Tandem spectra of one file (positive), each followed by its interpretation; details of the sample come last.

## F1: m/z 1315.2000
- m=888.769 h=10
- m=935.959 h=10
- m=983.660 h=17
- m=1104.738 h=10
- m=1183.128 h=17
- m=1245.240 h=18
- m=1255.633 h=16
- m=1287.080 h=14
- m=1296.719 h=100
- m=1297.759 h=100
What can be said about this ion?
Ion formula C90H156NO4+; adduct and structure open. This ion alone may not settle the call. Much of the strong signal is not assigned to this ion. Eluted at 28.3 min.

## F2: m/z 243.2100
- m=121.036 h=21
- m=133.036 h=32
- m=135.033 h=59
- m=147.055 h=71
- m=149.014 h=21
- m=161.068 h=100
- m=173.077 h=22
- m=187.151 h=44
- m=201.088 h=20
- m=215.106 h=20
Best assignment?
Ion formula C18H27+; adduct and structure open. This scan alone may not settle the call. Much of the strong signal is not assigned to this ion. Eluted at 28.4 min.

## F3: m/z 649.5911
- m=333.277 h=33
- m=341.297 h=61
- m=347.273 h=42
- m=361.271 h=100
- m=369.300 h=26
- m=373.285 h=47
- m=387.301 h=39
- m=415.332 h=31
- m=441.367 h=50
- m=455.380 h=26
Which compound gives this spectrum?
Ion formula probably C45H77O2+. This scan alone may not settle the call. Much of the strong signal is not assigned to this ion. Eluted at 28.4 min.

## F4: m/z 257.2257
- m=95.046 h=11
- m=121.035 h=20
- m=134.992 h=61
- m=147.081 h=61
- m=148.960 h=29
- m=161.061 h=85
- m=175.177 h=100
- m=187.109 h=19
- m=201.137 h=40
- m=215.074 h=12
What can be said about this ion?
Ion formula C19H29+; adduct and structure open. This scan alone may not settle the call. Much of the strong signal is not assigned to this ion. Eluted at 28.4 min.

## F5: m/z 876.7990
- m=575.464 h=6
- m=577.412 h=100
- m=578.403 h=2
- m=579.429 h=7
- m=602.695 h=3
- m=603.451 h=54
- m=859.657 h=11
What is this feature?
Ion formula probably C55H106NO6+. Much of the strong signal is not assigned to this ion. Eluted at 28.5 min.

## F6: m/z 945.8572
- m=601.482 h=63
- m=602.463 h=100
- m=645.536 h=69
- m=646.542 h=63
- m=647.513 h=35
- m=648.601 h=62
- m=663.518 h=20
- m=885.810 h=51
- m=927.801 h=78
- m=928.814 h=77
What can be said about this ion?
Ion formula C59H113N2O6+; adduct and structure open. This ion alone may not settle the call. Eluted at 28.6 min.

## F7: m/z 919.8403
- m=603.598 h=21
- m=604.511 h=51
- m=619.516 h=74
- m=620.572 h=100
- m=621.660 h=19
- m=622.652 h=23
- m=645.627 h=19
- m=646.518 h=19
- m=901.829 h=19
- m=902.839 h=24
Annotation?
Ion formula probably C57H111N2O6+. This ion alone may not settle the call. Eluted at 28.6 min.
Peaks:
  902.839 C57H110N2O5+•
  901.829 C57H109N2O5+ loss of H2O
  645.627 C42H81N2O2+
  619.516 C38H69NO5+•

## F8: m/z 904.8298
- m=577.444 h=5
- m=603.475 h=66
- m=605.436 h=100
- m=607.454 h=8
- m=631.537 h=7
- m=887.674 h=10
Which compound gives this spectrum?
Ion formula C57H110NO6+; adduct and structure open. This scan alone may not settle the call. Much of the strong signal is not assigned to this ion. Eluted at 28.6 min.

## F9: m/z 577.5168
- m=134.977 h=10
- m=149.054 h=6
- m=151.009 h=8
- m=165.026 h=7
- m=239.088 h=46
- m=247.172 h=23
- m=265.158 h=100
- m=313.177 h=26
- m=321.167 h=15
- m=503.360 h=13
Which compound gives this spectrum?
Ion formula C37H69O4+; adduct and structure open. This scan alone may not settle the call. Eluted at 28.6 min.

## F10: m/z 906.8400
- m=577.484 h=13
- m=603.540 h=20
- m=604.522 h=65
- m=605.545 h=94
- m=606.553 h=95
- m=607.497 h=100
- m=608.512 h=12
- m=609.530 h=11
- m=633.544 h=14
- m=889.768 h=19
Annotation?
Ion formula probably C57H110NO6+. The selected precursor is its M+2 isotope peak. Eluted at 28.7 min.

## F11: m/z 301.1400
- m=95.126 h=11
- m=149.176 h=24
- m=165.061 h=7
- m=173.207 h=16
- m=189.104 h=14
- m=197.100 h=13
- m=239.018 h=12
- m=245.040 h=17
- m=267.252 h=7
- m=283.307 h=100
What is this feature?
Ion formula probably C16H22NaO4+. This scan alone may not settle the call. Eluted at 28.7 min.

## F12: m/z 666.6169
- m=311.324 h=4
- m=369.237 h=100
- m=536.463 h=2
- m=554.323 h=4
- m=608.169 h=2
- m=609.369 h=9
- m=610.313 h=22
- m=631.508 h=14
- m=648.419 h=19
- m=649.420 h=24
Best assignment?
Ion formula probably C45H80NO2+. This scan alone may not settle the call. Much of the strong signal is not assigned to this ion. Eluted at 28.8 min.

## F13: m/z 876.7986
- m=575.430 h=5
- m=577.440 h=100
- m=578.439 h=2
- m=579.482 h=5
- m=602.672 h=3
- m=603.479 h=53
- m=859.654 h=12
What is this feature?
Ion formula C55H106NO6+; adduct and structure open. This scan alone may not settle the call. Much of the strong signal is not assigned to this ion. Eluted at 28.9 min.

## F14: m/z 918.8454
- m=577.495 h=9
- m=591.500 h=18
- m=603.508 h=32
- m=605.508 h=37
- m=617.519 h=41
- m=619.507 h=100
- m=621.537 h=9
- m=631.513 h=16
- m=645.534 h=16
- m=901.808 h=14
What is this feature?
Ion formula C58H112NO6+; adduct and structure open. This scan alone may not settle the call. Much of the strong signal is not assigned to this ion. Eluted at 28.9 min.

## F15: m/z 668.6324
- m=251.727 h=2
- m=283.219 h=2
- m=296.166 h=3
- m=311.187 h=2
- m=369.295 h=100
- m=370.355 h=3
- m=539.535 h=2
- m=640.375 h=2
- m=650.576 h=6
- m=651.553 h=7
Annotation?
Ion formula C45H82NO2+; adduct and structure open. This scan alone may not settle the call. Much of the strong signal is not assigned to this ion. Eluted at 28.9 min.

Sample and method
Acquired on: LTQ Velos ETD
This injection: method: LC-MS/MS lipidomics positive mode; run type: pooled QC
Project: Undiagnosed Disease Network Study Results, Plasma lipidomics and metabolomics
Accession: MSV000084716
